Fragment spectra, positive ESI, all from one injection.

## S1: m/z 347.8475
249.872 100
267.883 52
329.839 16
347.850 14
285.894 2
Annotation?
Reads as inorganic or metal-containing ion. Eluted at 878 s.

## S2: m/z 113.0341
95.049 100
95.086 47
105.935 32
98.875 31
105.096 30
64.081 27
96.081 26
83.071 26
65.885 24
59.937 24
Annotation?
Ion formula probably C4H5N2O2+. Some main peaks are unassigned, so the spectrum may be mixed. Eluted at 872 s.

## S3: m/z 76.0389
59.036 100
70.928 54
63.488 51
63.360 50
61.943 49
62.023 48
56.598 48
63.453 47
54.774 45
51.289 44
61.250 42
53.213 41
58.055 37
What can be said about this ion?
Ion formula probably C2H6NO2+. Some main peaks are unassigned, so the spectrum may be mixed. Eluted at 852 s.

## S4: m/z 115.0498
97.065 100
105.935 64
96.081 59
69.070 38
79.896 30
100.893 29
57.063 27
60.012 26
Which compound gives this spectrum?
Likely formula C4H6N2O2 ([M+H]+, ion C4H7N2O2+). Some main peaks are unassigned, so the spectrum may be mixed. Eluted at 848 s.

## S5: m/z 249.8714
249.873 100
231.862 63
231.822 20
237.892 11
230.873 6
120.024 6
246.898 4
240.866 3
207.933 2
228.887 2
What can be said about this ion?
Reads as inorganic or metal-containing ion. Eluted at 888 s.

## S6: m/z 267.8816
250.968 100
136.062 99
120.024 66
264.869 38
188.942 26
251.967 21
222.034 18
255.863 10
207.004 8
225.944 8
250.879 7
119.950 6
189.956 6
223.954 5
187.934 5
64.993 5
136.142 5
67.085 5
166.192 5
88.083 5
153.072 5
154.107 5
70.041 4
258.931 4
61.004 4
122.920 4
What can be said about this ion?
Reads as inorganic or metal-containing ion. Eluted at 898 s.

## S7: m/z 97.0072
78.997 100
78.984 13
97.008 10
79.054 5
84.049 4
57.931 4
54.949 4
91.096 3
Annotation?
Losses from the precursor: H2O to 78.997. Eluted at 862 s.

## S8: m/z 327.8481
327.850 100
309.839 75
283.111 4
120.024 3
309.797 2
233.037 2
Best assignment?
Reads as inorganic or metal-containing ion. Eluted at 880 s.

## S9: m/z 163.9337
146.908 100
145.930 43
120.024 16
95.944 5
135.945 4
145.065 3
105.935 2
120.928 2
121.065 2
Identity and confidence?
Ion formula probably C3H3BrNO2+. Eluted at 886 s.

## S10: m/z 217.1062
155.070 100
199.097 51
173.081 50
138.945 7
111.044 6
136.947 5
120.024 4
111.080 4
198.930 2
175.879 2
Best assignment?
Ion formula probably C10H17O5+. The call may need more than this one scan. Eluted at 865 s.
Candidates, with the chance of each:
0.09 bis(2-hydroxyethyl) hexanedioate, O=C(CCCCC(=O)OCCO)OCCO as [M+H-H2O]+
0.09 Lactone G (AA-DEG), O=C1CCCCC(=O)OCCOCCO1 as [M+H]+
0.06 6-[2-(2-hydroxyethoxy)ethoxy]-6-oxohexanoic acid, O=C(O)CCCCC(=O)OCCOCCO as [M+H-H2O]+
0.76 other

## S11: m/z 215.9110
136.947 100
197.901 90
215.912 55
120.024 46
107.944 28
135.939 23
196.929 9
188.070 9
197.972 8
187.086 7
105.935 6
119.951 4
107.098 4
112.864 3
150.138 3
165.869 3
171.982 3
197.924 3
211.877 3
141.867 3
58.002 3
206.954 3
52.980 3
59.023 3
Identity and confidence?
Reads as inorganic or metal-containing ion. Eluted at 883 s.

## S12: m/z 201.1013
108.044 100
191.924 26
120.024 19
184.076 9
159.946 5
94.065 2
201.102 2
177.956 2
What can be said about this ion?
Ion formula probably C12H13N2O+. The call may need more than this one scan. Eluted at 846 s.
Candidates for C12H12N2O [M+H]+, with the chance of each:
0.13 4,4`-Oxydianiline, Nc1ccc(Oc2ccc(N)cc2)cc1
0.08 2-(2-aminophenoxy)aniline, Nc1ccccc1Oc1ccccc1N
0.79 other

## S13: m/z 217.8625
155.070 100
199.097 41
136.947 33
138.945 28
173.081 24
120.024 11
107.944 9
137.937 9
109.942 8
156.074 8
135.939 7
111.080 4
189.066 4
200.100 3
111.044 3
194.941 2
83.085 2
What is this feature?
Reads as inorganic or metal-containing ion. Eluted at 889 s.

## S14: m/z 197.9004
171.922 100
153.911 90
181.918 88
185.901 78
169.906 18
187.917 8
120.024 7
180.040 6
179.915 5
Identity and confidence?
Reads as inorganic or metal-containing ion. Eluted at 874 s.

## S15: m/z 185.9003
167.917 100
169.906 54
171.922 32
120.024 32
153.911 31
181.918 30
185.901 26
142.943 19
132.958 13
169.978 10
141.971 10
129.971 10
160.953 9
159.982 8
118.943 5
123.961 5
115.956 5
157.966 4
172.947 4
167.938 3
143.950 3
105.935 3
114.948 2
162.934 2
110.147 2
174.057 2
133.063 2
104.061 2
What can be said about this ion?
Reads as inorganic or metal-containing ion. Eluted at 864 s.

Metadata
Source given for the study: environmental samples
Mass spectrometer: LTQ Orbitrap Velos Pro
Preparation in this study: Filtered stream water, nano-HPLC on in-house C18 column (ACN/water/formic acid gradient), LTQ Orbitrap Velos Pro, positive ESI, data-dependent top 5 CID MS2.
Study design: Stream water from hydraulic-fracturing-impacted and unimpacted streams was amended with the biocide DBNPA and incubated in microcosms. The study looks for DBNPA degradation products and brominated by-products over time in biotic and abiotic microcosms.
Run details: microcosm type: biotic; health: hydraulic fracturing unimpacted; treatment: DBNPA biocide; material: stream water; setting: East Elk stream; time: day 14
Data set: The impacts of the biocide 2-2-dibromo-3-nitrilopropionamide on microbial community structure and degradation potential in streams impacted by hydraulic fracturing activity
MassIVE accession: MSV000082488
